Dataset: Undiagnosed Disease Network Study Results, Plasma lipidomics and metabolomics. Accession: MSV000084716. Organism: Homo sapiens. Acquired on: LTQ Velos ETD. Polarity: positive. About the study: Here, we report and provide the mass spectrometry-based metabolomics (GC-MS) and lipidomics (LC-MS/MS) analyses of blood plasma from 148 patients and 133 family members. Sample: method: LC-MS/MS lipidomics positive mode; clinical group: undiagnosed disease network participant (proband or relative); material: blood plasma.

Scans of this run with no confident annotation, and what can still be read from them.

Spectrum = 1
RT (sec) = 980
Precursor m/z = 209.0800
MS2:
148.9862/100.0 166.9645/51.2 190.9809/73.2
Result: Ion formula probably C11H13O4+. A better scan would help confirm this. Some main peaks are unassigned, so the spectrum may be mixed.

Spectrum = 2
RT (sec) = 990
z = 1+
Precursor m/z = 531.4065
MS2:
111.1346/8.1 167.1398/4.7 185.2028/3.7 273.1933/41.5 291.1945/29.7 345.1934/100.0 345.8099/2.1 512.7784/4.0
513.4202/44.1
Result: Ion C30H59O5S+, likely [M+H]+ of C30H58O5S; structure open. Some main peaks are unassigned, so the spectrum may be mixed.

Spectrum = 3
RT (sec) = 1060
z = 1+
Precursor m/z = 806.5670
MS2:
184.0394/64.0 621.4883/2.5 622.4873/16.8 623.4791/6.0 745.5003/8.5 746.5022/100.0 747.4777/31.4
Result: Ion formula probably C46H81NO8P+. A better scan would help confirm this.

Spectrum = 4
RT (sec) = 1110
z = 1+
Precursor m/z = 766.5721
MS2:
184.0634/100.0 623.5630/2.7 624.6047/17.7 [C43H78NO+] 625.5662/31.0 [C39H78O3P+]
Result: Probably PC 36:3, C44H82NO8P, as [M+H-H2O]+. Confidence 0.82.

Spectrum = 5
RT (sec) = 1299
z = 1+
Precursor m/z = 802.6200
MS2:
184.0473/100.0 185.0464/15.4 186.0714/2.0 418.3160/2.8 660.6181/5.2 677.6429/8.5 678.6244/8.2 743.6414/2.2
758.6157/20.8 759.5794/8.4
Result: Ion formula probably C45H87NO8P+. What was isolated is the M+2 isotope of that ion.

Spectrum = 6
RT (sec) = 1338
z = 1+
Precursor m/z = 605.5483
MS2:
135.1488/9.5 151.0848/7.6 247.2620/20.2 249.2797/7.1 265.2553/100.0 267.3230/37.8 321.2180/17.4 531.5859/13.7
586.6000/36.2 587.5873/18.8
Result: Ion formula probably C39H73O4+.

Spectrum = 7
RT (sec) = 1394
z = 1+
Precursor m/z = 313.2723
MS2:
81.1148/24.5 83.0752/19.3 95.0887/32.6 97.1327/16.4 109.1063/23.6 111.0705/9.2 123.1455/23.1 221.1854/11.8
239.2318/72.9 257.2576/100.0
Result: Composition C19H37O3+; not identified further. A better scan would help confirm this. Some main peaks are unassigned, so the spectrum may be mixed.

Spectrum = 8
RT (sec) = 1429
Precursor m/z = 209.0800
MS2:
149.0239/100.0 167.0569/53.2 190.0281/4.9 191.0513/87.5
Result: Ion formula probably C11H13O4+. A better scan would help confirm this. Some main peaks are unassigned, so the spectrum may be mixed.

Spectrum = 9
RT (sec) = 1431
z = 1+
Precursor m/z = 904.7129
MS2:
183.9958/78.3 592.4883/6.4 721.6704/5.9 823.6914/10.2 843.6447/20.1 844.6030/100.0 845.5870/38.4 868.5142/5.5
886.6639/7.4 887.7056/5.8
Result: Ion formula probably C54H99NO7P+. A better scan would help confirm this.

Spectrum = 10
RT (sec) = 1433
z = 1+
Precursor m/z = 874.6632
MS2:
146.9816/45.2 [C2H5NaO4P+] 669.6172/22.7 670.6223/2.6 691.5986/68.0 692.6039/9.3 815.5918/100.0 [C47H85NaO7P+ (C3H9N lost)] 816.5960/13.3 874.6633/7.4 [C50H94NNaO7P+ (precursor)]
Result: Probably PC O-42:4, C50H94NO7P, as [M+Na]+. Another ion of the same compound would help confirm this. Confidence 0.74.

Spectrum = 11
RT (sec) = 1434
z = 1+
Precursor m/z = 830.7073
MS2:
184.0150/22.1 [C7H7NO3P+] 185.0471/5.4 470.3445/6.5 481.3229/2.5 668.7045/64.1 689.6536/17.4 707.6520/7.3 771.5425/3.1
787.6190/100.0 812.6796/8.0
Result: Ion formula probably C47H97N3O6P+. Another ion of the same compound would help confirm this. Confidence 0.73.

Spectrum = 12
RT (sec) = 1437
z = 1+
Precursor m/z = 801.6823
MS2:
184.0372/100.0 [C4H11NO5P+] 783.1046/3.8 783.7476/23.4
Result: Ion formula probably C46H94N2O6P+. A better scan would help confirm this. Confidence 0.81.

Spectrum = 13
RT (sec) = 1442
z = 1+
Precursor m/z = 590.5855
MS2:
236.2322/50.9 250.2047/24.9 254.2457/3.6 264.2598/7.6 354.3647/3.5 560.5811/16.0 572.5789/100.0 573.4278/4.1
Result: Composition C39H76NO2+; not identified further. A better scan would help confirm this.

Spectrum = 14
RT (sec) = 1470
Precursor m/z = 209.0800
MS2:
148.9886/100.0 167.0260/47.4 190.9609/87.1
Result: Ion formula probably C11H13O4+. Some main peaks are unassigned, so the spectrum may be mixed.

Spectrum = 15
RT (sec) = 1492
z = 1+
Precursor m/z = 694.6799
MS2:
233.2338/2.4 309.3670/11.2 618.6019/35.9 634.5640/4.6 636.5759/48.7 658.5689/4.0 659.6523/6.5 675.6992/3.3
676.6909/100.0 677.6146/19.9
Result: Reads as inorganic or metal-containing ion. Confidence 0.65.
